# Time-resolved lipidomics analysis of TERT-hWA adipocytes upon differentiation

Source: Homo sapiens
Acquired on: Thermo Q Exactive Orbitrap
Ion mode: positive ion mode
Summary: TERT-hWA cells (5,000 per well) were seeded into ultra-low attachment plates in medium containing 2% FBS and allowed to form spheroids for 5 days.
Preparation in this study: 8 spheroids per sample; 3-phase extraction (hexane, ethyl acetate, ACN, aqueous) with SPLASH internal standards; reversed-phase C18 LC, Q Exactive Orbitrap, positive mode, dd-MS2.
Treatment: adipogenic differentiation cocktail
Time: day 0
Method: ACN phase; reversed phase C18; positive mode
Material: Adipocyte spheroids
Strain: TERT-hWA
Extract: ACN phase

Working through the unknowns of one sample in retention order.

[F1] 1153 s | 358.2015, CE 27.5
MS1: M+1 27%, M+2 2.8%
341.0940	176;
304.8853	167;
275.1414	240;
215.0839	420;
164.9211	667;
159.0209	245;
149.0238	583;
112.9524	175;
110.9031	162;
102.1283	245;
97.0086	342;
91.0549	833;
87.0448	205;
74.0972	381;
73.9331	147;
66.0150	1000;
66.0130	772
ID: Best ion formula, uncertain: C21H28NO4+. A better scan would help confirm this. Some main peaks are unassigned, so the spectrum may be mixed.

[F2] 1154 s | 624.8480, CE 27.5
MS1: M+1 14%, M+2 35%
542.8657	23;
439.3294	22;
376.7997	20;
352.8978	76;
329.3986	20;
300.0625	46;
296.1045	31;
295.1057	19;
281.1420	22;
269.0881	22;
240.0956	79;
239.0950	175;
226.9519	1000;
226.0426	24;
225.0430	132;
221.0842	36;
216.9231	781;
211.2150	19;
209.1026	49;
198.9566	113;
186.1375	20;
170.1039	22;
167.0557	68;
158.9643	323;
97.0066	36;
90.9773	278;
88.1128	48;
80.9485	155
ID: Reads as inorganic or metal-containing ion.

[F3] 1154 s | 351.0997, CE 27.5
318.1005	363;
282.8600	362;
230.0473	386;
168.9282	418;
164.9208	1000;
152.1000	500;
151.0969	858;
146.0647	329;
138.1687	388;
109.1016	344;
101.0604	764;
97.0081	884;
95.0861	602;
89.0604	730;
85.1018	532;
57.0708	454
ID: Composition C19H20KO4+; not identified further. This ion alone may not settle the call. The spectrum may be mixed.
